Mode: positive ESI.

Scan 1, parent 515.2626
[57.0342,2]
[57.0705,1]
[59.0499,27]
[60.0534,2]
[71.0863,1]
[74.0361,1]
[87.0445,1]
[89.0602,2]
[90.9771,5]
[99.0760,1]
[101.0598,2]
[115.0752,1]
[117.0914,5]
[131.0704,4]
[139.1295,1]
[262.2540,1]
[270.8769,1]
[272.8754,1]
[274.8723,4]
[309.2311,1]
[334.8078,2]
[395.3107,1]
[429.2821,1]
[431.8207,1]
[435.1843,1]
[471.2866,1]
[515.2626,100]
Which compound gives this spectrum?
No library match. Formula: undetermined. Small ions: 131.0704 C6H11O3+, 117.0914 C6H13O2+, 101.0598 C5H9O2+, 89.0602 C4H9O2+. RT = 2949 s

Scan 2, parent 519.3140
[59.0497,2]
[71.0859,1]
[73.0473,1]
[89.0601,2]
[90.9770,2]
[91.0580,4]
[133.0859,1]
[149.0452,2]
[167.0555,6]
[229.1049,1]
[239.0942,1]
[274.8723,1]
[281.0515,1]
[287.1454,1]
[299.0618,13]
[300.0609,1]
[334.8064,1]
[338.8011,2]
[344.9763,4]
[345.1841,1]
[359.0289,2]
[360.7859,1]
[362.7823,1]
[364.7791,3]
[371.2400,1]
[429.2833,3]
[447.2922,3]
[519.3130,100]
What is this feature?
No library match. Formula: undetermined. Small ions: 149.0452 C5H9O5+, 133.0859 C6H13O3+, 89.0601 C4H9O2+, 71.0859 C5H11+, 59.0497 C3H7O+. Possible markers: 89.0601 (polyethylene glycol unit). RT = 2997 s

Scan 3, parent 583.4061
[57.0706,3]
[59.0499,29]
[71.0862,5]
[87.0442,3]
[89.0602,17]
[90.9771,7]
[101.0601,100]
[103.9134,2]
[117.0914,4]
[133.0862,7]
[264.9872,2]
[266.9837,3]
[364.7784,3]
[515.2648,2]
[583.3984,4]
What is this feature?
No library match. Tentative formulas, best first: C29H59O11+ (score 0.34, explains 58%); C30H55N4O7+ (score 0.08, explains 62%). Small ions: 133.0862 C6H13O3+, 101.0601 C5H9O2+, 89.0602 C4H9O2+. Possible markers: 89.0602 (polyethylene glycol unit). RT = 2941 s

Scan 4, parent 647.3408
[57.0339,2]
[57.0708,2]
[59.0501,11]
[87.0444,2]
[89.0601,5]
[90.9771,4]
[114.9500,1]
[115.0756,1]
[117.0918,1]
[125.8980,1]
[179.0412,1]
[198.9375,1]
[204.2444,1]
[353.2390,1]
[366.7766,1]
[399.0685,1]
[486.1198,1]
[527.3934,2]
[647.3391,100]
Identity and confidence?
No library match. Formula: undetermined. Small ions: 117.0918 C6H13O2+, 115.0756 C6H11O2+, 89.0601 C4H9O2+, 87.0444 C4H7O2+, 57.0339 C3H5O+. Possible markers: 89.0601 (polyethylene glycol unit). RT = 2989 s

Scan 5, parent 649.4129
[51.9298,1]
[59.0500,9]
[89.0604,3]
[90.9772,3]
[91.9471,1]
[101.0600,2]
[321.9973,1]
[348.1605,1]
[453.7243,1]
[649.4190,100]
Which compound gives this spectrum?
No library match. Formula: undetermined. Small ions: 101.0600 C5H9O2+, 89.0604 C4H9O2+. Possible markers: 89.0604 (polyethylene glycol unit). RT = 2980 s

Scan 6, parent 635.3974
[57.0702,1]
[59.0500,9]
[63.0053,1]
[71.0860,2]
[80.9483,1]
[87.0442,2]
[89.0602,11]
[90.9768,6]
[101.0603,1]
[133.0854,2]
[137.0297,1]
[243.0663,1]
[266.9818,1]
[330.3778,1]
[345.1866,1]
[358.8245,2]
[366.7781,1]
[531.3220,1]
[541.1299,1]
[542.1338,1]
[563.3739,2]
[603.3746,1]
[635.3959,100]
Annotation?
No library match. Formula: undetermined. Losses from the precursor: CH4O to 603.3746. Small ions: 101.0603 C5H9O2+, 89.0602 C4H9O2+, 87.0442 C4H7O2+, 71.0860 C5H11+, 57.0702 C4H9+. Possible markers: 89.0602 (polyethylene glycol unit). RT = 2993 s

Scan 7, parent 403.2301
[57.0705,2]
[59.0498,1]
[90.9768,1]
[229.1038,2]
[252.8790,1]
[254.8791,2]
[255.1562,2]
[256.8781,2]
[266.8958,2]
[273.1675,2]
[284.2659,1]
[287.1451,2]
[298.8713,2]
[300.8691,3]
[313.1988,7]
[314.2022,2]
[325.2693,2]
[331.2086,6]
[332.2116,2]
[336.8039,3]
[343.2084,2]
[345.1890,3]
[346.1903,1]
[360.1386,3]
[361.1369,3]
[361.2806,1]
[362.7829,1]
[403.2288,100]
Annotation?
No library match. Formula: undetermined. Small ions: 59.0498 C3H7O+, 57.0705 C4H9+. RT = 2969 s

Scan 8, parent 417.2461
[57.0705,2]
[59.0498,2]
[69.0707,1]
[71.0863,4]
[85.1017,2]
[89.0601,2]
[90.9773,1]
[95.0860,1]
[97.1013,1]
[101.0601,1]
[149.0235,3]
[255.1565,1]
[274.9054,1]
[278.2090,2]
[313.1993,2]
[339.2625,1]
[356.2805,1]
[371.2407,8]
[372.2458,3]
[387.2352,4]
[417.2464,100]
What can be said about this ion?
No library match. Formula: undetermined. Small ions: 149.0235 C8H5O3+, 101.0601 C5H9O2+, 97.1013 C7H13+, 95.0860 C7H11+, 89.0601 C4H9O2+, 85.1017 C6H13+, 71.0863 C5H11+, 59.0498 C3H7O+, 57.0705 C4H9+. Possible markers: 149.0235 (phthalate), 89.0601 (polyethylene glycol unit). RT = 3003 s

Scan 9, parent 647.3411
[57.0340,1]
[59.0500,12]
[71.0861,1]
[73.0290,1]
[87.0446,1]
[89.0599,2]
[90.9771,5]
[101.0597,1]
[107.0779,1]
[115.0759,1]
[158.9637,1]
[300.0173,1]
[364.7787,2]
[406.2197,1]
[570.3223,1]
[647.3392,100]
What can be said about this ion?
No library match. Formula: undetermined. Small ions: 115.0759 C6H11O2+, 101.0597 C5H9O2+, 89.0599 C4H9O2+, 87.0446 C4H7O2+, 73.0290 C3H5O2+, 71.0861 C5H11+, 57.0340 C3H5O+. Possible markers: 89.0599 (polyethylene glycol unit). RT = 3019 s

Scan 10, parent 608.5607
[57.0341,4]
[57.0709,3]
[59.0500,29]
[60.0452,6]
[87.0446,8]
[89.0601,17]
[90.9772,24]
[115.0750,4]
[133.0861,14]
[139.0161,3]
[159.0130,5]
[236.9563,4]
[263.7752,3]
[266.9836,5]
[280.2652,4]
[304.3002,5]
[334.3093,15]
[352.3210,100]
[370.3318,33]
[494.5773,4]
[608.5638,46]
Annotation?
Tentative composition C38H74NO4+. RT = 3000 s

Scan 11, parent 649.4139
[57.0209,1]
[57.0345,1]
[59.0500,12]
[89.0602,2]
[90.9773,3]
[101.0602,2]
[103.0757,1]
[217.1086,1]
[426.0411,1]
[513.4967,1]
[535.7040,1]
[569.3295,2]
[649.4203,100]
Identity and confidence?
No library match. Formula: undetermined. Small ions: 103.0757 C5H11O2+, 101.0602 C5H9O2+, 89.0602 C4H9O2+. RT = 3000 s

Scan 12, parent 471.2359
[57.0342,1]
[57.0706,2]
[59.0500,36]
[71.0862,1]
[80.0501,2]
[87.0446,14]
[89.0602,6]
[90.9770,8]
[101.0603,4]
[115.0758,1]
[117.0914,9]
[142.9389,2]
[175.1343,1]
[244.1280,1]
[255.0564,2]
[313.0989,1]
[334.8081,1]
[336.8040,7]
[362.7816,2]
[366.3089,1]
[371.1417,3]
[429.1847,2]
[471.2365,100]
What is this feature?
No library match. Formula: undetermined. Small ions: 117.0914 C6H13O2+, 101.0603 C5H9O2+, 89.0602 C4H9O2+, 87.0446 C4H7O2+, 80.0501 C5H6N+. Possible markers: 89.0602 (polyethylene glycol unit). RT = 2937 s

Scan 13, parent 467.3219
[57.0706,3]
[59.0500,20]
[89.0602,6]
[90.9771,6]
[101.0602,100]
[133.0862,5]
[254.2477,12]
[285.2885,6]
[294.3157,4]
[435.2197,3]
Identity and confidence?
Ion C23H47O9+, likely [M+H]+ of C23H46O9; structure open. RT = 3033 s.
Assigned peaks: 59.0500: C3H7O+; 89.0602: C4H9O2+; 101.0602: C5H9O2+; 133.0862: C6H13O3+
Structure candidates for C23H46O9 [M+H]+, most likely first: CC(=O)OC(C)COC(C)COC(C)COC(C)COC(C)COC(C)COC(C)CO (in silico): 7%; CC(=O)OCC(C)OCC(C)OCC(C)OCC(C)OCC(C)OCC(C)OCC(C)O (in silico): 3%; something else: 90%

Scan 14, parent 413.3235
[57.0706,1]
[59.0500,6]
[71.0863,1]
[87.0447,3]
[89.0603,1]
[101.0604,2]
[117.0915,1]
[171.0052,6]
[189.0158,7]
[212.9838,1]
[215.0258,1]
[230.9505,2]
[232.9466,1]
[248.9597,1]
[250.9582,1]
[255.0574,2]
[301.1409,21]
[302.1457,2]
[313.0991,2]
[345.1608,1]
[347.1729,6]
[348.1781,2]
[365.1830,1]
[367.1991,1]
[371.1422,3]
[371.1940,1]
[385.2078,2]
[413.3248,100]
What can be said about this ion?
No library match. Formula: undetermined. Small ions: 101.0604 C5H9O2+, 89.0603 C4H9O2+, 87.0447 C4H7O2+, 57.0706 C4H9+. RT = 3038 s

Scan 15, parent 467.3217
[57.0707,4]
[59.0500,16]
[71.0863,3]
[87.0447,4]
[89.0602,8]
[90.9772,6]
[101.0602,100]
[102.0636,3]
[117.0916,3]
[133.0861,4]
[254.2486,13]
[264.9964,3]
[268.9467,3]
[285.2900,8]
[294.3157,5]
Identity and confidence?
Ion C23H47O9+, likely [M+H]+ of C23H46O9; structure open. RT = 2953 s.
Assigned peaks: 59.0500: C3H7O+; 89.0602: C4H9O2+; 101.0602: C5H9O2+; 133.0861: C6H13O3+
Structure candidates for C23H46O9 [M+H]+, most likely first: CC(=O)OC(C)COC(C)COC(C)COC(C)COC(C)COC(C)COC(C)CO (in silico): 7%; CC(=O)OCC(C)OCC(C)OCC(C)OCC(C)OCC(C)OCC(C)OCC(C)O (in silico): 3%; something else: 90%

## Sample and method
Source: Bathymodiolus gladius
MS platform: Q Exactive
Preparation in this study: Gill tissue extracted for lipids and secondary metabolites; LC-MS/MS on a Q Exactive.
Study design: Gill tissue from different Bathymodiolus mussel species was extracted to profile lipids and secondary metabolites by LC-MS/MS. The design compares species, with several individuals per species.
Material: gill tissue
Dataset: Bathymodiolus comp
Keywords: metabolomics
